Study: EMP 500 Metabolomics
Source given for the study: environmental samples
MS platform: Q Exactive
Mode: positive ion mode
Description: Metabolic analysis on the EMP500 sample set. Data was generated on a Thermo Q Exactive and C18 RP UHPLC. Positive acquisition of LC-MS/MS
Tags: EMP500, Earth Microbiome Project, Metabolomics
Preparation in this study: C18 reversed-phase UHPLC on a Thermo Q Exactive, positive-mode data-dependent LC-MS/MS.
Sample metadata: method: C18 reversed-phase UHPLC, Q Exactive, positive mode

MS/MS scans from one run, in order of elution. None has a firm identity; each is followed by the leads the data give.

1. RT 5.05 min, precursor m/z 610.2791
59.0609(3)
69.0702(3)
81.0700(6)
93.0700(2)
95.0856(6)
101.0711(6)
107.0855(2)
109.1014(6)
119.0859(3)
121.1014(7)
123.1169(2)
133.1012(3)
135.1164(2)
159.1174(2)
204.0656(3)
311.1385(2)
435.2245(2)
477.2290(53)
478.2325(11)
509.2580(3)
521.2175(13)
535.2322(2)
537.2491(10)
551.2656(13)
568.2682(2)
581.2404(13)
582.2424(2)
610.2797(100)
Fragments with one fitting formula: 109.1014 C8H13+, 101.0711 C4H9N2O+, 95.0856 C7H11+, 81.0700 C6H9+, 69.0702 C5H9+, 59.0609 C2H7N2+.

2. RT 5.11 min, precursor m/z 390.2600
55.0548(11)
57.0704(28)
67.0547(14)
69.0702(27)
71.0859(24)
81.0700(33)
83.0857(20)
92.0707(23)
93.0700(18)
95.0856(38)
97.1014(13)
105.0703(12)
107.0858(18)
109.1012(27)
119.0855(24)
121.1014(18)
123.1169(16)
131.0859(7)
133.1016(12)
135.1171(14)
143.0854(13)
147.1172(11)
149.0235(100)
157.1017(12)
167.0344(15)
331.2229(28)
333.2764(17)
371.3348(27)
Ion formula probably C21H37NNaO4+. This ion alone may not settle the call.
Fragment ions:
- 55.0548 C4H7+
- 57.0704 C4H9+
- 67.0547 C5H7+
- 69.0702 C5H9+
- 71.0859 C5H11+
- 81.0700 C6H9+
- 83.0857 C6H11+
- 92.0707 C3H10NO2+
- 93.0700 C7H9+
- 95.0856 C7H11+
- 97.1014 C7H13+
- 105.0703 C8H9+
- 107.0858 C8H11+
- 109.1012 C8H13+
- 119.0855 C9H11+
- 123.1169 C9H15+
- 131.0859 C10H11+
- 133.1016 C10H13+
- 135.1171 C10H15+
- 143.0854 C11H11+
- 147.1172 C11H15+
- 149.0235 C8H5O3+
- 157.1017 C12H13+
- 167.0344 C8H7O4+
- 331.2229 C19H32NaO3+ (loss of C2H5NO)

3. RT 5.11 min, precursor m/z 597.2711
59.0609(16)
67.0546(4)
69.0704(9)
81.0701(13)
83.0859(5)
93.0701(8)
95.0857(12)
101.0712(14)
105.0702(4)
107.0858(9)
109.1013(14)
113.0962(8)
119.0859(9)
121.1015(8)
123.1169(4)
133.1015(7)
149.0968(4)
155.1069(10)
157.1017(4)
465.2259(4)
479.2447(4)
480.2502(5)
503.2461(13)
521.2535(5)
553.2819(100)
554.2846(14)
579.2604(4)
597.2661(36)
Ion formula probably C34H37N4O6+.
Fragment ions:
- 59.0609 C2H7N2+
- 69.0704 C5H9+
- 81.0701 C6H9+
- 83.0859 C6H11+
- 93.0701 C7H9+
- 95.0857 C7H11+
- 101.0712 C4H9N2O+
- 105.0702 C8H9+
- 107.0858 C8H11+
- 109.1013 C8H13+
- 113.0962 C7H13O+
- 119.0859 C9H11+
- 133.1015 C10H13+
- 155.1069 C9H15O2+
- 465.2259 C28H33O6+ (loss of C6H4N4)
- 521.2535 C32H33N4O3+ (loss of C2H4O3)
- 553.2819 C33H37N4O4+ (loss of CO2)
- 597.2661 C34H37N4O6+ (precursor)

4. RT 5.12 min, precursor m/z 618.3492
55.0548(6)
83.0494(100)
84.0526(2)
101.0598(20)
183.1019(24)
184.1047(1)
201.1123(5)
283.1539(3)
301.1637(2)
Ion C30H52NO12+, likely [M+NH4]+ of C30H48O12; structure open. This ion alone may not settle the call.
Fragment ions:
- 55.0548 C4H7+
- 83.0494 C5H7O+
- 101.0598 C5H9O2+
- 183.1019 C10H15O3+
- 201.1123 C10H17O4+

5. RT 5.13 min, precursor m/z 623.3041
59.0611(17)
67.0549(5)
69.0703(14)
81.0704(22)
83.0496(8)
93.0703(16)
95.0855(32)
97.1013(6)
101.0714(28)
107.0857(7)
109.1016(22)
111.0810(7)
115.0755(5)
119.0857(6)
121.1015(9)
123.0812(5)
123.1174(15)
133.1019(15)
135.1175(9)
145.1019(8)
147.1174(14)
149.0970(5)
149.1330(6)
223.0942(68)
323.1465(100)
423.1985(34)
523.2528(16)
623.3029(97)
Ion formula probably C30H48NaO12+. A better scan would help confirm this.
Fragment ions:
- 67.0549 C5H7+
- 69.0703 C5H9+
- 81.0704 C6H9+
- 83.0496 C5H7O+
- 93.0703 C7H9+
- 95.0855 C7H11+
- 97.1013 C7H13+
- 107.0857 C8H11+
- 109.1016 C8H13+
- 111.0810 C7H11O+
- 115.0755 C6H11O2+
- 119.0857 C9H11+
- 123.0812 C8H11O+
- 123.1174 C9H15+
- 133.1019 C10H13+
- 135.1175 C10H15+
- 145.1019 C11H13+
- 147.1174 C11H15+
- 149.0970 C10H13O+
- 149.1330 C11H17+
- 223.0942 C10H16NaO4+
- 323.1465 C15H24NaO6+
- 423.1985 C20H32NaO8+
- 623.3029 C30H48NaO12+ (precursor)

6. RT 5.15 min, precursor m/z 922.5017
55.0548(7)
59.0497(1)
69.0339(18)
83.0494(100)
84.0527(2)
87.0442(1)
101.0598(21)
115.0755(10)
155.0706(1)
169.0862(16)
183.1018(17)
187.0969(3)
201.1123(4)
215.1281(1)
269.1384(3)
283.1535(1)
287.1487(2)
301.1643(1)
Fragments with one fitting formula: 69.0339 C4H5O+, 55.0548 C4H7+.

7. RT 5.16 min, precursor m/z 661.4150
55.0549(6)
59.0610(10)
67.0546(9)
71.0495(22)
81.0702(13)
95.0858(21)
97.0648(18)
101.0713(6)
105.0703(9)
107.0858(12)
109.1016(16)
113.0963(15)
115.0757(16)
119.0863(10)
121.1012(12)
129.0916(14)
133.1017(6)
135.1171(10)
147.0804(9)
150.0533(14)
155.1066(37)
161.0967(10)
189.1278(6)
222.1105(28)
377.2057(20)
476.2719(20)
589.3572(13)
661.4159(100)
Ion C33H58N4NaO8+, likely [M+Na]+ of C33H58N4O8; structure open. Likely class: Peptidomimetics. A better scan would help confirm this.
Ranked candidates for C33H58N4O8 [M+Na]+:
- Sporidesmolide-I, CC(C)CC1N=C(O)C(C(C)C)N=C(O)C(C(C)C)OC(=O)C(CC(C)C)N(C)C(=O)C(C(C)C)N=C(O)C(C(C)C)OC1=O, p=0.12
- CC(C)CC1NC(=O)C(C(C)C)NC(=O)CC(C)COC(=O)C(CC(C)C)N(C)C(=O)C(C(C)C)NC(=O)C(C(C)C)OC1=O, p=0.10
- something else, p=0.78
Fragment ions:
- 55.0549 C4H7+
- 59.0610 C2H7N2+
- 67.0546 C5H7+
- 71.0495 C4H7O+
- 81.0702 C6H9+
- 95.0858 C7H11+
- 97.0648 C6H9O+
- 101.0713 C4H9N2O+
- 105.0703 C8H9+
- 107.0858 C8H11+
- 109.1016 C8H13+
- 113.0963 C7H13O+
- 115.0757 C6H11O2+
- 119.0863 C9H11+
- 129.0916 C7H13O2+
- 133.1017 C10H13+
- 135.1171 C10H15+
- 147.0804 C10H11O+
- 150.0533 C6H9NNaO2+
- 155.1066 C9H15O2+
- 161.0967 C11H13O+
- 189.1278 C13H17O+
- 222.1105 C10H17NNaO3+
- 476.2719 C23H39N3NaO6+ (loss of C10H19NO2)
- 661.4159 C33H58N4NaO8+ (precursor)

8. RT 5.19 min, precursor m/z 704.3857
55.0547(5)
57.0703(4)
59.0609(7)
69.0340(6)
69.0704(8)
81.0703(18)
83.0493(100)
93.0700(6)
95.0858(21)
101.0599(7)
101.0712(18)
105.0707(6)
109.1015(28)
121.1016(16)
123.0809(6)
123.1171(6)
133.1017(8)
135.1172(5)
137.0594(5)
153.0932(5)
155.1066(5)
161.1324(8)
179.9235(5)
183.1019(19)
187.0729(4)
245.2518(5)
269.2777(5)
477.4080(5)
Ion C34H58NO14+, likely [M+NH4]+ of C34H54O14; structure open.
Fragment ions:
- 55.0547 C4H7+
- 57.0703 C4H9+
- 69.0340 C4H5O+
- 69.0704 C5H9+
- 81.0703 C6H9+
- 83.0493 C5H7O+
- 93.0700 C7H9+
- 95.0858 C7H11+
- 101.0599 C5H9O2+
- 105.0707 C8H9+
- 109.1015 C8H13+
- 123.0809 C8H11O+
- 123.1171 C9H15+
- 133.1017 C10H13+
- 135.1172 C10H15+
- 137.0594 C8H9O2+
- 155.1066 C9H15O2+
- 161.1324 C12H17+
- 183.1019 C10H15O3+

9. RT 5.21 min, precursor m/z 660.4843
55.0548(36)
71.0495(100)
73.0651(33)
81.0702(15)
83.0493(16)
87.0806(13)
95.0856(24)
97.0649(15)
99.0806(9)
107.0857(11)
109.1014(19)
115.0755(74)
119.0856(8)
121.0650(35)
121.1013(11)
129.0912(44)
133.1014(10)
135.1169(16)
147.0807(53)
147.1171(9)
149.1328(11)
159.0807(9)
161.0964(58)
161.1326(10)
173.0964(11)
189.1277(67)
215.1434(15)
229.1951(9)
Fragments with one fitting formula: 161.1326 C12H17+, 149.1328 C11H17+, 147.1171 C11H15+, 135.1169 C10H15+, 133.1014 C10H13+, 119.0856 C9H11+, 109.1014 C8H13+, 107.0857 C8H11+, 95.0856 C7H11+, 81.0702 C6H9+, 55.0548 C4H7+. Ranked ion formulas (unconfirmed): C39H66NO7+ (100% of fragment height).

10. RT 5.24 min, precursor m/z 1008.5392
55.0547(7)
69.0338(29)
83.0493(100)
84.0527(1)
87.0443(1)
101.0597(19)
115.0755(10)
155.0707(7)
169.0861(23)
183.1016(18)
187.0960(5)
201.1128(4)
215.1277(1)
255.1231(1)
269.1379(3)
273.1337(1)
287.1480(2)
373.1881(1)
Ion formula probably C48H82NO21+.
Fragment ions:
- 55.0547 C4H7+
- 69.0338 C4H5O+
- 83.0493 C5H7O+
- 101.0597 C5H9O2+
- 115.0755 C6H11O2+
- 155.0707 C8H11O3+
- 169.0861 C9H13O3+
- 183.1016 C10H15O3+
- 187.0960 C9H15O4+

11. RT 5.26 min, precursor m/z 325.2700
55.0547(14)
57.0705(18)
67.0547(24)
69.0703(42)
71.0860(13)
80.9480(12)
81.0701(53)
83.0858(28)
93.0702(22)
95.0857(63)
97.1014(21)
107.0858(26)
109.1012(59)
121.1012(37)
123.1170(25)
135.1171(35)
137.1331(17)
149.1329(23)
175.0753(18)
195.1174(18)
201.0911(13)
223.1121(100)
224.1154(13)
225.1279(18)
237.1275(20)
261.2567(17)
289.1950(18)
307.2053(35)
Fragments with one fitting formula: 137.1331 C10H17+, 123.1170 C9H15+, 109.1012 C8H13+, 107.0858 C8H11+, 97.1014 C7H13+, 95.0857 C7H11+, 93.0702 C7H9+, 83.0858 C6H11+, 81.0701 C6H9+, 71.0860 C5H11+, 69.0703 C5H9+, 67.0547 C5H7+, 57.0705 C4H9+, 55.0547 C4H7+.

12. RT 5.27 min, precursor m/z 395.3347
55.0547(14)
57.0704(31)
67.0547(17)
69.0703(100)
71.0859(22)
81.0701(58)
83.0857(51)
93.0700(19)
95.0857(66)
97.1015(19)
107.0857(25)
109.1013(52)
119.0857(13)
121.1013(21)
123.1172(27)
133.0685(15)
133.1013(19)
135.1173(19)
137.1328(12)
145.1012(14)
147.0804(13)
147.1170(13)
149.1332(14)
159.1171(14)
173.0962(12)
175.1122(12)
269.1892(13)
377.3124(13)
Ion formula probably C21H47O6+. This ion alone may not settle the call.
Fragment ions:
- 55.0547 C4H7+
- 57.0704 C4H9+
- 67.0547 C5H7+
- 69.0703 C5H9+
- 71.0859 C5H11+
- 81.0701 C6H9+
- 83.0857 C6H11+
- 93.0700 C7H9+
- 95.0857 C7H11+
- 97.1015 C7H13+
- 107.0857 C8H11+
- 109.1013 C8H13+
- 119.0857 C9H11+
- 123.1172 C9H15+
- 133.1013 C10H13+
- 135.1173 C10H15+
- 137.1328 C10H17+
- 145.1012 C11H13+
- 147.1170 C11H15+
- 149.1332 C11H17+
- 159.1171 C12H15+

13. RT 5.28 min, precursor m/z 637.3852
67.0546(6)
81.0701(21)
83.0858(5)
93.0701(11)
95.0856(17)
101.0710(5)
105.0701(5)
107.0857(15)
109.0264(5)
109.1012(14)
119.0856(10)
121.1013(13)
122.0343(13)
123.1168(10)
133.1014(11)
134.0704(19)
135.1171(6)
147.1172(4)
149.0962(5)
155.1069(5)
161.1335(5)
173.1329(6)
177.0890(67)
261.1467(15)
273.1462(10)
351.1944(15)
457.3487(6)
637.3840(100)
Fragments with one fitting formula: 173.1329 C13H17+, 161.1335 C12H17+, 147.1172 C11H15+, 135.1171 C10H15+, 133.1014 C10H13+, 123.1168 C9H15+, 122.0343 C5H4N3O+, 119.0856 C9H11+, 109.1012 C8H13+, 107.0857 C8H11+, 105.0701 C8H9+, 101.0710 C4H9N2O+, 95.0856 C7H11+, 93.0701 C7H9+, 83.0858 C6H11+, 81.0701 C6H9+, 67.0546 C5H7+.

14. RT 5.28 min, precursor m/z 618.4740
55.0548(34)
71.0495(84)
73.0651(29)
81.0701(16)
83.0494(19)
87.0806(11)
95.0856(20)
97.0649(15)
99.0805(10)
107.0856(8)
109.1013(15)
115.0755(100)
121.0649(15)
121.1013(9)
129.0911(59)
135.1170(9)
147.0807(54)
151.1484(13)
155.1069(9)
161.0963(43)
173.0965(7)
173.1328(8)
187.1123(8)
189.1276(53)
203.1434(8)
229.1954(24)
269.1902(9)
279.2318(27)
Ion formula probably C37H64NO6+.
Fragment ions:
- 55.0548 C4H7+
- 71.0495 C4H7O+
- 73.0651 C4H9O+
- 81.0701 C6H9+
- 83.0494 C5H7O+
- 87.0806 C5H11O+
- 95.0856 C7H11+
- 97.0649 C6H9O+
- 99.0805 C6H11O+
- 107.0856 C8H11+
- 109.1013 C8H13+
- 115.0755 C6H11O2+
- 121.0649 C8H9O+
- 129.0911 C7H13O2+
- 135.1170 C10H15+
- 147.0807 C10H11O+
- 151.1484 C11H19+
- 155.1069 C9H15O2+
- 161.0963 C11H13O+
- 173.0965 C12H13O+
- 173.1328 C13H17+
- 187.1123 C13H15O+
- 189.1276 C13H17O+
- 203.1434 C14H19O+
- 229.1954 C17H25+
- 269.1902 C19H25O+
- 279.2318 C18H31O2+

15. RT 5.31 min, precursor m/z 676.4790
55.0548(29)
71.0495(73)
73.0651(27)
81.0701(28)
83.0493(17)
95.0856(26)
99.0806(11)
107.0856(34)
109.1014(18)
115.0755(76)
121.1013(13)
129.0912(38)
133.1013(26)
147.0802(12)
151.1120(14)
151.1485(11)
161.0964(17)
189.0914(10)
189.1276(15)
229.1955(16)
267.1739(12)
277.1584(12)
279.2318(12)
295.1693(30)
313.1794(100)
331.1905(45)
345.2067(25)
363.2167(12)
Fragments with one fitting formula: 151.1485 C11H19+, 133.1013 C10H13+, 109.1014 C8H13+, 107.0856 C8H11+, 95.0856 C7H11+, 81.0701 C6H9+, 55.0548 C4H7+. Ranked ion formulas (unconfirmed): C39H66NO8+ (100% of fragment height).
